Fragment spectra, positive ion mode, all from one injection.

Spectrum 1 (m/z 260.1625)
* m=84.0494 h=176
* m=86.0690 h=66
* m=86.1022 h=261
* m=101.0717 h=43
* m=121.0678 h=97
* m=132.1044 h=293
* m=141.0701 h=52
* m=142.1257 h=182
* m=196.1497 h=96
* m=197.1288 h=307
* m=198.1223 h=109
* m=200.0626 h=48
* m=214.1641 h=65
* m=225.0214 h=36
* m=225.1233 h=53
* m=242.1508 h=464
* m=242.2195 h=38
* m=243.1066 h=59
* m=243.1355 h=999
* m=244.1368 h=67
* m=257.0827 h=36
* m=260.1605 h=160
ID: Likely formula C11H21N3O4 ([M+H]+, ion C11H22N3O4+). This scan alone may not settle the call. Confidence 0.70. Retention 36 s.
Peak formulas, by exact mass: 260.1605 precursor; 243.1355 C11H19N2O4+; 242.1508 C11H20N3O3+; 225.1233 C11H17N2O3+; 198.1223 C9H16N3O2+; 197.1288 C10H17N2O2+; 101.0717 C4H9N2O+

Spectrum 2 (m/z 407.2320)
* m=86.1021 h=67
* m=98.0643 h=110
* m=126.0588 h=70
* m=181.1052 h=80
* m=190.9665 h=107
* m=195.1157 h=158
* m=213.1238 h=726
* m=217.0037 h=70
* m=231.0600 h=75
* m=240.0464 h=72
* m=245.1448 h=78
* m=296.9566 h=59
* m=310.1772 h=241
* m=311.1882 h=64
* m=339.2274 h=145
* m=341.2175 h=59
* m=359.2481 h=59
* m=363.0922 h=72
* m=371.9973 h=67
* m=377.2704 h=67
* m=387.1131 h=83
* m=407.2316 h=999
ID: Likely formula C20H30N4O5 ([M+H]+, ion C20H31N4O5+). This scan alone may not settle the call. Confidence 0.71. Retention 37 s.
Peak formulas, by exact mass: 407.2316 precursor; 341.2175 C16H29N4O4+; 339.2274 C18H31N2O4+; 311.1882 C18H23N4O+; 310.1772 C15H24N3O4+; 213.1238 C10H17N2O3+; 195.1157 C15H15+
Possible structures for C20H30N4O5 [M+H]+ (probability): O=C(OC(=O)C1CCCN1C(=O)C1CCCN1)C1CCCN1C(=O)C1CCCN1: 10%; O=C(O)C1CCCN1C(=O)C1CCCN1C(=O)C1CCCN1C(=O)C1CCCN1 (in silico): 8%; other: 82%

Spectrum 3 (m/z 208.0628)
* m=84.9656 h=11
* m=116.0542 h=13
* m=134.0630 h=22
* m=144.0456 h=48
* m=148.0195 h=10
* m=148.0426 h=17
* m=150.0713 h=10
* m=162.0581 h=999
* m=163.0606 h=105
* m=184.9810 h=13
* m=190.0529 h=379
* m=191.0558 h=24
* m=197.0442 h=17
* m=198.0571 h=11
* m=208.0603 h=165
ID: Losses from the precursor: H2O to 190.0529, CH2O2 to 162.0581. Ranked ion formulas (unconfirmed): C7H14NO4S+ (score 0.77, explains 66%). The first would be C7H13NO4S as [M+H]+. If C7H14NO4S+: peaks explained: 190.0529 C7H12NO3S+, 162.0581 C6H12NO2S+. Retention 91 s.

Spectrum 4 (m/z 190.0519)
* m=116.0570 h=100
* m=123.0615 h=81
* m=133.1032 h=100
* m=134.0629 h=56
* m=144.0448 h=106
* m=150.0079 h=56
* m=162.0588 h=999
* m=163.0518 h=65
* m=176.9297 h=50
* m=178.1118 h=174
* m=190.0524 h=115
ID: Likely formula C7H11NO3S ([M+H]+, ion C7H12NO3S+). This scan alone may not settle the call. Confidence 0.82. Retention 92 s.
Peak formulas, by exact mass: 190.0524 precursor; 162.0588 C6H12NO2S+; 134.0629 C5H12NOS+
Possible structures for C7H11NO3S [M+H]+ (probability): CC(NC1CCSC1=O)C(=O)O: 9%; CC1(C)SCC(C(=O)O)N1C=O: 8%; 3-[formyl(methyl)amino]thiolane-3-carboxylic acid, CN(C=O)C1(C(=O)O)CCSC1: 4%; 3-formyl-5,5-dimethyl-1,3-thiazolidine-4-carboxylic acid, CC1(C)SCN(C=O)C1C(=O)O: 3%; 6,6-dimethyl-5-oxothiomorpholine-3-carboxylic acid, CC1(C)SCC(C(=O)O)NC1=O: 3%; other: 73%

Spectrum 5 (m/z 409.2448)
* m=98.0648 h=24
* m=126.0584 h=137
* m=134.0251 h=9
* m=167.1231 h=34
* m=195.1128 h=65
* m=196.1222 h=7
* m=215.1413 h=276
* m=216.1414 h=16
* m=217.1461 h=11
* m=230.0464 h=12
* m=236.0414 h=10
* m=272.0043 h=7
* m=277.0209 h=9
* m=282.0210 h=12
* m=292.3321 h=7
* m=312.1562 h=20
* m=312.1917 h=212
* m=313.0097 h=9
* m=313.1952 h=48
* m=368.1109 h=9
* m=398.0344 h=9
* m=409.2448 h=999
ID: Best ion formula, uncertain: C20H33N4O5+. This scan alone may not settle the call. Confidence 0.79. Retention 96 s.
Peak formulas, by exact mass: 409.2448 precursor; 312.1917 C15H26N3O4+; 312.1562 C14H22N3O5+; 195.1128 C10H15N2O2+

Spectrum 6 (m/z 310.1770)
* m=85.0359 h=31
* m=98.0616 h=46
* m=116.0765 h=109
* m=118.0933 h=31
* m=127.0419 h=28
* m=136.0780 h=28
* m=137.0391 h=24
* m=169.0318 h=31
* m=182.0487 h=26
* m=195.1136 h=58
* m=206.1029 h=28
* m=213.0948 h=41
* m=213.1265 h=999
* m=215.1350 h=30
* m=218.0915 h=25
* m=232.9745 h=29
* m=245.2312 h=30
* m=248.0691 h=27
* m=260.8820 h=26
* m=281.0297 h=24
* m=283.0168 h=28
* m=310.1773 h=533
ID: Best ion formula, uncertain: C15H24N3O4+. Confidence 0.59. Retention 35 s.
Peak formulas, by exact mass: 310.1773 precursor; 195.1136 C10H15N2O2+
Possible structures for C15H23N3O4 [M+H]+ (probability): Pro-Pro-Pro, O=C(O)C1CCCN1C(=O)C1CCCN1C(=O)C1CCCN1: 38%; other: 62%

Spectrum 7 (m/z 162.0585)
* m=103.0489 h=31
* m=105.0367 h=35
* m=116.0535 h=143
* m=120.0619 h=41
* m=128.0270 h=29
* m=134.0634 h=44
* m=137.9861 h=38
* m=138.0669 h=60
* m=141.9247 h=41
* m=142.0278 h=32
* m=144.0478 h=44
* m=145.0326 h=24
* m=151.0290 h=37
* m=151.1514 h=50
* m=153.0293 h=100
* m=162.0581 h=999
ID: Likely formula C6H11NO2S ([M+H]+, ion C6H12NO2S+). Retention 92 s.

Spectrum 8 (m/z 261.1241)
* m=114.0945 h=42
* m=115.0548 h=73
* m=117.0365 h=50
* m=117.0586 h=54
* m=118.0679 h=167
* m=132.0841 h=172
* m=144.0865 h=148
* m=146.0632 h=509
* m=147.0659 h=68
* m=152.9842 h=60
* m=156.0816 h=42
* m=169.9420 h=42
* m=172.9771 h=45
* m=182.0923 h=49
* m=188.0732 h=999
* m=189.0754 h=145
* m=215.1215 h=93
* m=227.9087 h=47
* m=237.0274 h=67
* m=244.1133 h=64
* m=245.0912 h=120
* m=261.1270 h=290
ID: Composition C14H17N2O3+; not identified further. Much of the strong signal is not assigned to this ion. Retention 75 s.

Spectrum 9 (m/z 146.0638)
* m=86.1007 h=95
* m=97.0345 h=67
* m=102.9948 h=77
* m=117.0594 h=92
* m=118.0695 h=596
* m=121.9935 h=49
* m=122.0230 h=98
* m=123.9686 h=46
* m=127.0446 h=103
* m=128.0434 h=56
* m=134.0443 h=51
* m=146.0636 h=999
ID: Likely formula C6H11NOS ([M+H]+, ion C6H12NOS+). Confidence 0.74. Retention 56 s.
Peak formulas, by exact mass: 146.0636 precursor; 118.0695 C5H12NS+
Possible structures for C6H11NOS [M+H]+ (probability): 3,5,5-trimethyl-1,3-thiazolidin-4-one, CN1CSC(C)(C)C1=O: 13%; 6,6-dimethylthiomorpholin-2-one, CC1(C)CNCC(=O)S1: 4%; 4-sulfanylpiperidine-1-carbaldehyde, O=CN1CCC(S)CC1: 3%; other: 80%

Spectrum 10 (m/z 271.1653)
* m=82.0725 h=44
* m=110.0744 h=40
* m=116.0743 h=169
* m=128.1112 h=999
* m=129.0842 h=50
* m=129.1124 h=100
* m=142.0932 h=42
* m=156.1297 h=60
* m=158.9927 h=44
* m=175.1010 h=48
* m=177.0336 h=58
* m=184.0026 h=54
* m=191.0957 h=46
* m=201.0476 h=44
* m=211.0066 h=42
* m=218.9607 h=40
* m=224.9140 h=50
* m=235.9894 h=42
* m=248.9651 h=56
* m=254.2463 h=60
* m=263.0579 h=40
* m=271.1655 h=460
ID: Best ion formula, uncertain: C13H23N2O4+. Much of the strong signal is not assigned to this ion. Retention 41 s.

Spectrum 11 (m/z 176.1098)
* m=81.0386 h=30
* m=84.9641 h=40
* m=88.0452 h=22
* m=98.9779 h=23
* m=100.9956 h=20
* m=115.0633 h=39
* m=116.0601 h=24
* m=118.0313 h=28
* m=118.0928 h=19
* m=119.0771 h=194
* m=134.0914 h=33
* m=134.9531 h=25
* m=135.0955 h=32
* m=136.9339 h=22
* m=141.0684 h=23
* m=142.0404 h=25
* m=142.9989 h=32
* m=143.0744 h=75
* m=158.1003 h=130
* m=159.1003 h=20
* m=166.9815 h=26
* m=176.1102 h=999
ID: Best ion formula, uncertain: C8H18NOS+. This scan alone may not settle the call. Retention 40 s.

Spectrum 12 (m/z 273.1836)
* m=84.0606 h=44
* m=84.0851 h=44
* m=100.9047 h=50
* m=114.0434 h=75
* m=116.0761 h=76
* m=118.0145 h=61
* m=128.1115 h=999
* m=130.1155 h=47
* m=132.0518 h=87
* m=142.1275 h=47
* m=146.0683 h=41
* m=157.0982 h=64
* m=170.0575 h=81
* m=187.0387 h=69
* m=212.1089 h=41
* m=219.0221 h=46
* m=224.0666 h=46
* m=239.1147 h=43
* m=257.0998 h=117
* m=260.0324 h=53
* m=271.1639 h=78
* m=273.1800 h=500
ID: Best ion formula, uncertain: C13H25N2O4+. This scan alone may not settle the call. Much of the strong signal is not assigned to this ion. Retention 49 s.

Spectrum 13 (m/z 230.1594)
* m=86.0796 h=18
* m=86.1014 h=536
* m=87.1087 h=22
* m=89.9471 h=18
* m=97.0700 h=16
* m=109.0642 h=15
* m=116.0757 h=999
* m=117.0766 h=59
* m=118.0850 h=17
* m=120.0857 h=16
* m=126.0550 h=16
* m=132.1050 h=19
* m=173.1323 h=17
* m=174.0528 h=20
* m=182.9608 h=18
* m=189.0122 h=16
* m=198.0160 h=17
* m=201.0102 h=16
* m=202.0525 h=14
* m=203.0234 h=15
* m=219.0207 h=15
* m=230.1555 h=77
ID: Best ion formula, uncertain: C11H21N2O3+. The selected precursor is its M+1 isotope peak. Retention 67 s.

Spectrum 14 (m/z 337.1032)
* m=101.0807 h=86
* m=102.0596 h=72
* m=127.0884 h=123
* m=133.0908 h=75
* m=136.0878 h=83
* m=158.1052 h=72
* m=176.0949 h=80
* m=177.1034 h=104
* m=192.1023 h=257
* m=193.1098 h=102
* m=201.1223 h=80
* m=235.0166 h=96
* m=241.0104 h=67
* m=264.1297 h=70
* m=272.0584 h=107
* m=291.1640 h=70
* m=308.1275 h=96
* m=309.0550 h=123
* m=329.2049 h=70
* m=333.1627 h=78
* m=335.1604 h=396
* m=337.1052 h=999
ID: Best ion formula, uncertain: C18H18NaO5+. Another ion of the same compound would help confirm this. Much of the strong signal is not assigned to this ion. Retention 41 s.

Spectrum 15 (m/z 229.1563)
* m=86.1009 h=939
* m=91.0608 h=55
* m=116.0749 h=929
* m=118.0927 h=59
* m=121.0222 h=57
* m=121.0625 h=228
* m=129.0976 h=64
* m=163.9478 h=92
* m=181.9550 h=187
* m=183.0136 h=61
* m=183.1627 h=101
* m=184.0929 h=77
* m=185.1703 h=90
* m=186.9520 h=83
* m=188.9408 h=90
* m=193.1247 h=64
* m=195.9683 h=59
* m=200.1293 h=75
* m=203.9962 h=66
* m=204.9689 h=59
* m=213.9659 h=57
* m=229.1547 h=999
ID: Composition C11H21N2O3+; not identified further. This scan alone may not settle the call. Much of the strong signal is not assigned to this ion. Retention 45 s.

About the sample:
Sample origin: Homo sapiens
Acquired on: impact
This injection: clinical group: healthy; extract: ethanol-water (9:1); method: C18 reverse phase, ESI positive, Maxis Impact HD; material: feces; time: day 12
Title: Malawi Legume Study
Repository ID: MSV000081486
